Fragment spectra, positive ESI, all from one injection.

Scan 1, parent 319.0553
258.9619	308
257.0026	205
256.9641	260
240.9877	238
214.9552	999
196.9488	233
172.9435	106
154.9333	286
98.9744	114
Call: Likely inorganic or metal-containing ion. Estimated probability 0.80. tR 18.6 min.

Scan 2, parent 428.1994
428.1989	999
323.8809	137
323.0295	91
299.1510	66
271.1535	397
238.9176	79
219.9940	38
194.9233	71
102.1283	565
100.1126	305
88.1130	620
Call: Small ions: 102.1283 C6H16N+, 100.1126 C6H14N+, 88.1130 C5H14N+. Candidate ion formulas, none certain: C23H30N3O3S+ 0.10. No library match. tR 20.0 min.

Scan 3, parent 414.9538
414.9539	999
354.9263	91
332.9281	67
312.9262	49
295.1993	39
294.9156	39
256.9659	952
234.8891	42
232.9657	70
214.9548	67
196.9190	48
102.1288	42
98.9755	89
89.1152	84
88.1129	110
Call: Likely inorganic or metal-containing ion. A better scan would help confirm this. Estimated probability 0.75. tR 18.4 min.

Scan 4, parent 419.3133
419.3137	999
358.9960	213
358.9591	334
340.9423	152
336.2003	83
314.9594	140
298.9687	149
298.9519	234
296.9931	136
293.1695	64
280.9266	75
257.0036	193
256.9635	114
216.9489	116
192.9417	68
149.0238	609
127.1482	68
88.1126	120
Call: Small ions: 127.1482 C9H19+, 88.1126 C5H14N+. No confident formula. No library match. tR 19.3 min.

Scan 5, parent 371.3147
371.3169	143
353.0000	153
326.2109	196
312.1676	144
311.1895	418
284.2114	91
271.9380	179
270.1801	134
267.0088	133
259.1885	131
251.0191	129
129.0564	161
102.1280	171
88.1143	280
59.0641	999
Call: Ion formula probably C22H43O4+. The call may need more than this one scan. tR 18.4 min.

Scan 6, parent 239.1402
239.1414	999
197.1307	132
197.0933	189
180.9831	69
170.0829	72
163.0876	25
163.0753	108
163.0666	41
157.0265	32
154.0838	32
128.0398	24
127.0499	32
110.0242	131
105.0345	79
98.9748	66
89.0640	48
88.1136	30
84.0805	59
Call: Ion formula probably C12H19N2O3+. The call may need more than this one scan. Estimated probability 0.69. tR 18.3 min.
Ranked candidates for C12H15NO3 [M+NH4]+: Carbofuran, CNC(=O)Oc1cccc2c1OC(C)(C)C2 0.23; none of these 0.77
Fragment ions: 239.1414 C12H19N2O3+ (precursor); 197.0933 C9H13N2O3+ (C3H6 lost); 170.0829 C8H12NO3+ (C4H7N lost); 163.0876 C9H11N2O+ (C3H8O2 lost); 163.0753 C10H11O2+ (C2H8N2O lost); 127.0499 C5H7N2O2+ (C7H12O lost); 110.0242 C5H4NO2+ (C7H15NO lost); 105.0345 C7H5O+ (C5H14N2O2 lost); 84.0805 C5H10N+ (C7H9NO3 lost)

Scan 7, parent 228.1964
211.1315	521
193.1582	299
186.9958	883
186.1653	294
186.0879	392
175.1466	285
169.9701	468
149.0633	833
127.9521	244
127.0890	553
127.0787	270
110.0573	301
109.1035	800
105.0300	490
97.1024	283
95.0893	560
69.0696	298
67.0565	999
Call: Small ions: 97.1024 C7H13+, 69.0696 C5H9+. No confident formula. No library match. tR 18.3 min.

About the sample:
Organism or sample type: Mus musculus
Study design: Lipidomics of plasma, kidney, sciatic nerve and retina from control (db/m) and diabetic (db/db) mice. The study compares diabetic with control animals within each tissue to look at microvascular complications.
This injection: genotype: db/m; material: plasma; enos background: +/+; health: control
Study: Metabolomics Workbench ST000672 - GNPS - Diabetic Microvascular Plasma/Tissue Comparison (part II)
